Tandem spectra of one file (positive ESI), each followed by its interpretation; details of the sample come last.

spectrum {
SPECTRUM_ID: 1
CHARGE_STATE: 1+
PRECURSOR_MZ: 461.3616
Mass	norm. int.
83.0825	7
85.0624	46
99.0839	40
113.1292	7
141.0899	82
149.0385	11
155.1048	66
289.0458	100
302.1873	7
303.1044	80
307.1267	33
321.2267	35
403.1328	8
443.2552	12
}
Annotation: Ion formula probably C29H49O4+. This ion alone may not settle the call. Much of the strong signal is not assigned to this ion. tR 33.2 min.

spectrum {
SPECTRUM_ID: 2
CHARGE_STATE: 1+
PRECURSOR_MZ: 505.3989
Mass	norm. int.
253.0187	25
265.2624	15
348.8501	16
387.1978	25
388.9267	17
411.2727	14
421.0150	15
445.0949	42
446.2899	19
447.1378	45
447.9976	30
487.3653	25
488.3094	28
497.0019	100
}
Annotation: Ion formula probably C30H53N2O4+. A better scan would help confirm this. Much of the strong signal is not assigned to this ion. tR 31.8 min.

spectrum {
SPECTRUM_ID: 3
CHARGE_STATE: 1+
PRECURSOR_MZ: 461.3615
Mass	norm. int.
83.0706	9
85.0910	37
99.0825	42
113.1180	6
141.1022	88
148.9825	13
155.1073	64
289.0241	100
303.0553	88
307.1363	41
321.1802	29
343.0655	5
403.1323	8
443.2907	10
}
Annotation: Ion formula probably C29H49O4+. A better scan would help confirm this. Much of the strong signal is not assigned to this ion. tR 32.4 min.

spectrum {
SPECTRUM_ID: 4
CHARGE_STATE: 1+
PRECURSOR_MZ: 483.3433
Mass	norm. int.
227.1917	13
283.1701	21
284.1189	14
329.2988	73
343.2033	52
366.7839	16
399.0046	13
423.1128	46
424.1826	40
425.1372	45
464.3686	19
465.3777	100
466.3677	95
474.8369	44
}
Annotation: Ion formula probably C29H48NaO4+. This ion alone may not settle the call. tR 33.5 min.

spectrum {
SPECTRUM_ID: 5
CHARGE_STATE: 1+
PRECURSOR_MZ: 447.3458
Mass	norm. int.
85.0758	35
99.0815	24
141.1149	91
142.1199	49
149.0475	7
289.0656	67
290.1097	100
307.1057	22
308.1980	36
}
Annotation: Ion formula probably C28H47O4+. A better scan would help confirm this. Much of the strong signal is not assigned to this ion. tR 33.5 min.

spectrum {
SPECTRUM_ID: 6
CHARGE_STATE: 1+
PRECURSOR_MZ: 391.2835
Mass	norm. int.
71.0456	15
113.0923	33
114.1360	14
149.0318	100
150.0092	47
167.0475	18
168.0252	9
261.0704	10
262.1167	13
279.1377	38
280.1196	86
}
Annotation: Ion formula probably C24H39O4+. A better scan would help confirm this. Much of the strong signal is not assigned to this ion. tR 33.1 min.

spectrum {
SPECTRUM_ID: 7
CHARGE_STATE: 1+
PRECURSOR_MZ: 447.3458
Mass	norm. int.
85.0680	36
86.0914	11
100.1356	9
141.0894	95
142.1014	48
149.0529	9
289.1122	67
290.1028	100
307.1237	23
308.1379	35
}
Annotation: Ion formula probably C28H47O4+. A better scan would help confirm this. Much of the strong signal is not assigned to this ion. tR 32.3 min.

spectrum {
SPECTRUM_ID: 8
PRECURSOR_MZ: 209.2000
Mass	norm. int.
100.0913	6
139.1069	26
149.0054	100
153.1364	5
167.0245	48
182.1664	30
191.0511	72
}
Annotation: Ion formula probably C13H25N2+. A better scan would help confirm this. Much of the strong signal is not assigned to this ion. tR 31.8 min.

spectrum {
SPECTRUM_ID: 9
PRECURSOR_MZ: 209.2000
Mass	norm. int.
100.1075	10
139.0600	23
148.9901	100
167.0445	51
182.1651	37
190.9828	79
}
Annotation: Reads as siloxane background ion. A better scan would help confirm this. tR 31.0 min.

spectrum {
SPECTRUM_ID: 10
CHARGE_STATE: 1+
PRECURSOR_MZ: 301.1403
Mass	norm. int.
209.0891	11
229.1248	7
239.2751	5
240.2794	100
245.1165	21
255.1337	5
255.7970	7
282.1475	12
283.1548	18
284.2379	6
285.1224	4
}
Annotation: Ion formula C16H22NaO4+; adduct and structure open. This ion alone may not settle the call. tR 31.1 min.

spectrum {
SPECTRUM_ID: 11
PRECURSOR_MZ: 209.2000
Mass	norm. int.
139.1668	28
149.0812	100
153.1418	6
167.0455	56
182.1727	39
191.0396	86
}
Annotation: Reads as siloxane background ion. A better scan would help confirm this. tR 32.7 min.

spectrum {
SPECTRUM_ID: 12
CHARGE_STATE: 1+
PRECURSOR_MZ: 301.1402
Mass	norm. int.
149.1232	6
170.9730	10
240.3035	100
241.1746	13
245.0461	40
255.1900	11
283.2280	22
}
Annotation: Ion formula C16H22NaO4+; adduct and structure open. This ion alone may not settle the call. tR 30.8 min.

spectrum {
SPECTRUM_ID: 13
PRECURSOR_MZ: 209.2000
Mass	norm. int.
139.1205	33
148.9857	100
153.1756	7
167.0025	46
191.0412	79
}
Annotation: Ion formula probably C13H25N2+. A better scan would help confirm this. Much of the strong signal is not assigned to this ion. tR 32.4 min.

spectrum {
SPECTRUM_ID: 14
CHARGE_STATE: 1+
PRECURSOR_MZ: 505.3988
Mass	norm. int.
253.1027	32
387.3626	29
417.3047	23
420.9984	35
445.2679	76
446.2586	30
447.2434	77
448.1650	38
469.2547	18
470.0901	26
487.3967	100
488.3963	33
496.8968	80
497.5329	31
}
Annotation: Ion formula probably C30H53N2O4+. A better scan would help confirm this. tR 30.7 min.

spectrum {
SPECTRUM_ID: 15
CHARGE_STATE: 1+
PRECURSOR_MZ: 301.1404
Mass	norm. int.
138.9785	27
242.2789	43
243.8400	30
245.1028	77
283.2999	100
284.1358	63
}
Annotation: Ion formula probably C16H22NaO4+. A better scan would help confirm this. tR 33.4 min.

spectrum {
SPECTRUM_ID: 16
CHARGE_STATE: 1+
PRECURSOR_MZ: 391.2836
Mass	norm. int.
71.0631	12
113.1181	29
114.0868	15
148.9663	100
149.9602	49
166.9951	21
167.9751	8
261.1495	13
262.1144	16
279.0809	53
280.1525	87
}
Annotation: Ion formula probably C24H39O4+. A better scan would help confirm this. Much of the strong signal is not assigned to this ion. tR 33.5 min.

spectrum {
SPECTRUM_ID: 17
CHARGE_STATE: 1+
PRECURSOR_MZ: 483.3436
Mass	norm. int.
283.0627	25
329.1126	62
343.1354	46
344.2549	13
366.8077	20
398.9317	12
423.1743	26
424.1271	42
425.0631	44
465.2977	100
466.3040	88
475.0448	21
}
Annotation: Ion formula probably C29H48NaO4+. This ion alone may not settle the call. tR 33.0 min.

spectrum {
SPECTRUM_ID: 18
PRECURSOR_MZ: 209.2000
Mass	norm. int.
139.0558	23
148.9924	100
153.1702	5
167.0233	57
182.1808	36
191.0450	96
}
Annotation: Ion formula probably C13H25N2+. A better scan would help confirm this. Much of the strong signal is not assigned to this ion. tR 33.6 min.

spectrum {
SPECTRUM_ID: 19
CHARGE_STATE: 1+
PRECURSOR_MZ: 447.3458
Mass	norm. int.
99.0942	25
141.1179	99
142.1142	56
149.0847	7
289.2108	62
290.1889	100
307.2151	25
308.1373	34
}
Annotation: Ion formula probably C28H47O4+. A better scan would help confirm this. Much of the strong signal is not assigned to this ion. tR 30.6 min.

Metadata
Mass spectrometer: LTQ Velos ETD
Method: LC-MS/MS lipidomics, positive mode
Run type: blank
Title: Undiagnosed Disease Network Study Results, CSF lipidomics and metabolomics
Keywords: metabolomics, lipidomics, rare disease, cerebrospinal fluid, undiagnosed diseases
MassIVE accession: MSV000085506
